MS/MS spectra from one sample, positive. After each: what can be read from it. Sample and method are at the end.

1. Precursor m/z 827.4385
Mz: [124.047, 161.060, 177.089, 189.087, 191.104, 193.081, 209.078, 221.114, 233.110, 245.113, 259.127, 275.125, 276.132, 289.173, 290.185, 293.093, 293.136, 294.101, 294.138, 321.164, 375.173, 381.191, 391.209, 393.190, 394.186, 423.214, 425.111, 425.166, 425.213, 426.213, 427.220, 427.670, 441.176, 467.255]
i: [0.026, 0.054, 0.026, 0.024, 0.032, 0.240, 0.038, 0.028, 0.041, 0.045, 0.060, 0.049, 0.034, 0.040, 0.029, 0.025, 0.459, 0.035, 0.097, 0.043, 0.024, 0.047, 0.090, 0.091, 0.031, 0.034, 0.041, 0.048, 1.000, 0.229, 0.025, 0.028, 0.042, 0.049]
ion: [null, "C10H9O2+", null, null, null, null, null, null, null, "C13H18NaO3+", null, "C14H20NaO4+", null, null, null, null, "C14H22NaO5+", null, null, null, null, "C20H29O7+", null, "C21H29O7+", null, null, "C12H25O16+", "C17H29O12+", "C20H34NaO8+", null, null, null, "C21H29O10+", null]
Annotation: Tentative composition C40H68NaO16+. Confidence 0.85. Retention time: 172 s.

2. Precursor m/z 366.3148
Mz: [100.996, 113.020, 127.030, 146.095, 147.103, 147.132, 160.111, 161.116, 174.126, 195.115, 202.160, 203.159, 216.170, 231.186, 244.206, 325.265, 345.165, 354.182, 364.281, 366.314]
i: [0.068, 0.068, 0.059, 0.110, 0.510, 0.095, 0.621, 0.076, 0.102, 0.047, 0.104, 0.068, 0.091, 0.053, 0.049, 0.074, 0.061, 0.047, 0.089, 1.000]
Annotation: Low-mass fragments fit 160.111 C11H14N+, 146.095 C10H12N+. No confident formula. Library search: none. Retention time: 353 s.

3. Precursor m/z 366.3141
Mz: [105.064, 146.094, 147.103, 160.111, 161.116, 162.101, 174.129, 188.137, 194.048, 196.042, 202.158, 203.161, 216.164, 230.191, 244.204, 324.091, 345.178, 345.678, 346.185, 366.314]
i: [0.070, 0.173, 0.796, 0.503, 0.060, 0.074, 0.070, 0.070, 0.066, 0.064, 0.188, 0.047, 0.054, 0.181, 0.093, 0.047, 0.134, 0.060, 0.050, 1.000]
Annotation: Low-mass fragments fit 162.101 C9H12N3+, 160.111 C11H14N+. No confident formula. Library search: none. Retention time: 354 s.

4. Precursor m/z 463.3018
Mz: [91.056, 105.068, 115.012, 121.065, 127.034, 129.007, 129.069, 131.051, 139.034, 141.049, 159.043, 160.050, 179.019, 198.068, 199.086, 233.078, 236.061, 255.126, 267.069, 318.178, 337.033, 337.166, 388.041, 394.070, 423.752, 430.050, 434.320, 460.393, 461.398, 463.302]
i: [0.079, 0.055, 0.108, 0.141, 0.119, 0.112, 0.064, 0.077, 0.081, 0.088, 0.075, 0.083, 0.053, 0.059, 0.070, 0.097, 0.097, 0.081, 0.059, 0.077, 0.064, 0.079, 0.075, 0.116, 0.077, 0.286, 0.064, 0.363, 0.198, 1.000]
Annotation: Low-mass fragments fit 129.069 C10H9+, 121.065 C8H9O+. No confident formula. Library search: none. Retention time: 382 s.

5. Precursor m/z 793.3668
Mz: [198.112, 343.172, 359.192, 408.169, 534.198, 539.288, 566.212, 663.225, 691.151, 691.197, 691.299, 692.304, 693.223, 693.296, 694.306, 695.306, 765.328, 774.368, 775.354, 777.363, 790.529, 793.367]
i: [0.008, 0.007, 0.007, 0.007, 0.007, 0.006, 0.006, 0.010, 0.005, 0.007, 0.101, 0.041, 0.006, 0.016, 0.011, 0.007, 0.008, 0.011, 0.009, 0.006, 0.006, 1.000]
ion: ["C10H16NO3+", null, null, null, null, null, "C25H41N3NaO4S3+", null, null, null, null, null, null, null, null, null, null, null, "C37H60N4NaO6S3+ (loss of H2O)", null, null, "C37H62N4NaO7S3+ (precursor)"]
Annotation: Likely Hoiamide C, CCCC(C)C(O)C(C)C(O)C(C)C(Cc1nc(C2=NC(C)(C3=NC(C)(C(=O)NC(C(C)CC)C(O)C(C)C(=O)OCC)CS3)CS2)cs1)OC or a close isomer (C37H62N4O7S3, [M+Na]+). This ion alone may not settle the call. Confidence 0.77. Retention time: 427 s.

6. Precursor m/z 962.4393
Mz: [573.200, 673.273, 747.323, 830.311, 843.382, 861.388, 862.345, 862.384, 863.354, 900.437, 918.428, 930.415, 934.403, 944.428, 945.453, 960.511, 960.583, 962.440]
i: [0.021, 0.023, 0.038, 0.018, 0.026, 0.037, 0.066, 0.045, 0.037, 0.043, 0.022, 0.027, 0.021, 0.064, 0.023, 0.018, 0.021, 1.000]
ion: [null, null, null, "C39H57N3NaO9S3+ (loss of C6H16N2O)", null, null, null, null, "C39H62N5NaO9S3+•", "C44H71N5NaO7S3+ (loss of CH2O3)", "C44H71N4NaO9S3+•", "C44H69N5NaO9S3+ (loss of CH4O)", "C43H69N5NaO10S3+ (loss of C2H4)", "C45H71N5NaO9S3+ (loss of H2O)", null, null, null, "C45H73N5NaO10S3+ (precursor)"]
Annotation: Likely Hoiamide B, CCCC(C)C(O)C(C)C1OC(=O)C(C(C)O)NC(=O)C(C(C)CC)OC(=O)C(C)C(O)C(C(C)CC)NC(=O)C2(C)CSC(=N2)C2(C)CSC(=N2)c2csc(n2)CC(OC)C1C or a close isomer (C45H73N5O10S3, [M+Na]+). A better scan would help confirm this. Confidence 0.71. Retention time: 487 s.
Possible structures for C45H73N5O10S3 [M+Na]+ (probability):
Hoiamide B, CCCC(C)C(O)C(C)C1OC(=O)C(C(C)O)NC(=O)C(C(C)CC)OC(=O)C(C)C(O)C(C(C)CC)NC(=O)C2(C)CSC(=N2)C2(C)CSC(=N2)c2csc(n2)CC(OC)C1C 0.23
CCCC(C)C(O)C(C)C1OC(=O)CC(C(C)O)NC(=O)C(C(C)C)OC(=O)C(C)C(O)C(C(C)CC)NC(=O)C2(C)CSC(=N2)C2(C)CSC(=N2)c2csc(n2)CC(OC)C1C 0.06
something else 0.71

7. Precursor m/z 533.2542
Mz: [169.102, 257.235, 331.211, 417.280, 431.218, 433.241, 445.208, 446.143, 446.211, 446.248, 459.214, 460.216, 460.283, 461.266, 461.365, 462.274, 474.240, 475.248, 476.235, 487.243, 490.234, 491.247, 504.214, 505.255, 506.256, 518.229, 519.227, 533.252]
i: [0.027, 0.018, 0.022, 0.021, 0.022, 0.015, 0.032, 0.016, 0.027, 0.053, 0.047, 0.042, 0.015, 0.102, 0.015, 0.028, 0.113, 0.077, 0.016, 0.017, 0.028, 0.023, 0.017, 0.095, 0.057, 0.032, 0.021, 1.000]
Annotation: Tentative composition C33H33N4O3+. A better scan would help confirm this. Retention time: 494 s.

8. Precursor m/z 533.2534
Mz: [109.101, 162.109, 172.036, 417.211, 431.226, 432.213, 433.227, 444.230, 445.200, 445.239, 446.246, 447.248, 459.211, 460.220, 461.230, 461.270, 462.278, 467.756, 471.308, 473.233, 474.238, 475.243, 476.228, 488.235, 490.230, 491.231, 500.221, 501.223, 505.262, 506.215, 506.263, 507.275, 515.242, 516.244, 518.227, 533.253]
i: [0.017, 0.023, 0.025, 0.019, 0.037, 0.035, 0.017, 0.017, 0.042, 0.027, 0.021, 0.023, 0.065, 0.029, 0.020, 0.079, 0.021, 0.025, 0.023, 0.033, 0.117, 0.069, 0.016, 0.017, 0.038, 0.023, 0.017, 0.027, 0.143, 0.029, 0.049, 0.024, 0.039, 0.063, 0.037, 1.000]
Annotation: Tentative composition C33H33N4O3+. A better scan would help confirm this. Retention time: 495 s.

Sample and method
Species: Alcyonacea (coral)
MS platform: maXis 4G
Preparation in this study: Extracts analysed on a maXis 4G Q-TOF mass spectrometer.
Material: coral extract
Method: maXis 4G, LC-MS/MS
Project: SIO coral
